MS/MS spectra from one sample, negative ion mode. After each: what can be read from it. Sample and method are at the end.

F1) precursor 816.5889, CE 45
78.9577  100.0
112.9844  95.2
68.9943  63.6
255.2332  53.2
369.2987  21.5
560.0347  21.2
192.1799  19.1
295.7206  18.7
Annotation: Best ion formula, uncertain: C48H83NO7P-. Much of the strong signal is not assigned to this ion. Retention time: 6.1 min.

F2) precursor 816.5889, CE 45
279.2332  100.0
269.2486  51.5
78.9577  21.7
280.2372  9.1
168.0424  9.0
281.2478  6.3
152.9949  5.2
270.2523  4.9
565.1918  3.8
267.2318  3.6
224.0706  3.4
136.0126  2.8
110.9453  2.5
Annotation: Tentatively the lipid PC O-40:7 (C48H84NO7P, [M-H]-). Another ion of the same compound would help confirm this. Retention time: 7.4 min.

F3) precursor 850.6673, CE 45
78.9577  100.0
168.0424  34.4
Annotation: Best ion formula, uncertain: C50H93NO7P-. Retention time: 13.9 min.

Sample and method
Source: Homo sapiens
Acquired on: Thermo LTQ XL
Material: lung tissue
Run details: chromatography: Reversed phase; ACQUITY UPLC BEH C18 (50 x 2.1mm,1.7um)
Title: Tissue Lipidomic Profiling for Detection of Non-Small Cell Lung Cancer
